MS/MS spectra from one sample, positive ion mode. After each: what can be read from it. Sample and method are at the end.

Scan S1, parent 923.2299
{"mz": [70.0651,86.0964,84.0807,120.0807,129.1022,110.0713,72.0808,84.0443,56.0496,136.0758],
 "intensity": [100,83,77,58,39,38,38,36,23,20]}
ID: Low-mass fragments fit 136.0758 C8H10NO+, 129.1022 C6H13N2O+, 120.0807 C8H10N+, 110.0713 C5H8N3+, 86.0964 C5H12N+, 84.0807 C5H10N+, 84.0443 C4H6NO+, 72.0808 C4H10N+, 70.0651 C4H8N+, 56.0496 C3H6N+. RT 320 s.

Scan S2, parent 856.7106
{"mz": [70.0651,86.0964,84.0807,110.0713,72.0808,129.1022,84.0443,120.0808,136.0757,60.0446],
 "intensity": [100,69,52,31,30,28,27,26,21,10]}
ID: Low-mass fragments fit 136.0757 C8H10NO+, 129.1022 C6H13N2O+, 120.0808 C8H10N+, 110.0713 C5H8N3+, 86.0964 C5H12N+, 84.0807 C5H10N+, 84.0443 C4H6NO+, 72.0808 C4H10N+, 70.0651 C4H8N+, 60.0446 C2H6NO+. RT 316 s.

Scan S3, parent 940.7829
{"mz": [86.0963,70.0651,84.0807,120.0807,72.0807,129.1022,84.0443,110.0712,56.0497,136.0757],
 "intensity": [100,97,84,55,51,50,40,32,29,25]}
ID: Low-mass fragments fit 136.0757 C8H10NO+, 129.1022 C6H13N2O+, 120.0807 C8H10N+, 110.0712 C5H8N3+, 86.0963 C5H12N+, 84.0807 C5H10N+, 84.0443 C4H6NO+, 72.0807 C4H10N+, 70.0651 C4H8N+, 56.0497 C3H6N+. RT 319 s.

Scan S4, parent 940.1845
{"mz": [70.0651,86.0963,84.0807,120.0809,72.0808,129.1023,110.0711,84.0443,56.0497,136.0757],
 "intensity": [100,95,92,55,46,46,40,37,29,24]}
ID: Low-mass fragments fit 136.0757 C8H10NO+, 129.1023 C6H13N2O+, 120.0809 C8H10N+, 110.0711 C5H8N3+, 86.0963 C5H12N+, 84.0807 C5H10N+, 84.0443 C4H6NO+, 72.0808 C4H10N+, 70.0651 C4H8N+, 56.0497 C3H6N+. RT 319 s.

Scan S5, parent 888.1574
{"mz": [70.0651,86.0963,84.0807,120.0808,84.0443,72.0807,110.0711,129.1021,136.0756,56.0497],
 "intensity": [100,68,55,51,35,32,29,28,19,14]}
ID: Low-mass fragments fit 136.0756 C8H10NO+, 129.1021 C6H13N2O+, 120.0808 C8H10N+, 110.0711 C5H8N3+, 86.0963 C5H12N+, 84.0807 C5H10N+, 84.0443 C4H6NO+, 72.0807 C4H10N+, 70.0651 C4H8N+, 56.0497 C3H6N+. RT 315 s.

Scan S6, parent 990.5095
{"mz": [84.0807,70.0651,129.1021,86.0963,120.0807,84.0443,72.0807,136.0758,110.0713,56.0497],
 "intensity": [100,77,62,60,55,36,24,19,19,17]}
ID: Low-mass fragments fit 136.0758 C8H10NO+, 129.1021 C6H13N2O+, 120.0807 C8H10N+, 110.0713 C5H8N3+, 86.0963 C5H12N+, 84.0807 C5H10N+, 84.0443 C4H6NO+, 72.0807 C4H10N+, 70.0651 C4H8N+, 56.0497 C3H6N+. RT 317 s.

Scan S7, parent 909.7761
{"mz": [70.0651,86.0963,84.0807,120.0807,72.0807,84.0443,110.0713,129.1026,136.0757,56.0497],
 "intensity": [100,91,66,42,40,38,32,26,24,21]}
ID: Low-mass fragments fit 136.0757 C8H10NO+, 129.1026 C6H13N2O+, 120.0807 C8H10N+, 110.0713 C5H8N3+, 86.0963 C5H12N+, 84.0807 C5H10N+, 84.0443 C4H6NO+, 72.0807 C4H10N+, 70.0651 C4H8N+, 56.0497 C3H6N+. RT 315 s.

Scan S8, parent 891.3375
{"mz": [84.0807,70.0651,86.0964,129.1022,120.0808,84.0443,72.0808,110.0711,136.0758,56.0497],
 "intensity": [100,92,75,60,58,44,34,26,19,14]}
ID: Low-mass fragments fit 136.0758 C8H10NO+, 129.1022 C6H13N2O+, 120.0808 C8H10N+, 110.0711 C5H8N3+, 86.0964 C5H12N+, 84.0807 C5H10N+, 84.0443 C4H6NO+, 72.0808 C4H10N+, 70.0651 C4H8N+, 56.0497 C3H6N+. RT 320 s.

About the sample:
Source: Mus musculus
Instrument: Q Exactive
Preparation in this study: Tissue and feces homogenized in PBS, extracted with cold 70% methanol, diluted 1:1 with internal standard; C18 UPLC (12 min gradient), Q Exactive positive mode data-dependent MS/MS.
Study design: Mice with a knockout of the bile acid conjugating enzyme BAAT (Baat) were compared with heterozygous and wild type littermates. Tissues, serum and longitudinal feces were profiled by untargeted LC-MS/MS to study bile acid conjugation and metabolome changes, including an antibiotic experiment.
Extract: 70% methanol
Material: cecum
Genotype: Baat knockout
Data set: BAAT knockout mouse metabolome
MassIVE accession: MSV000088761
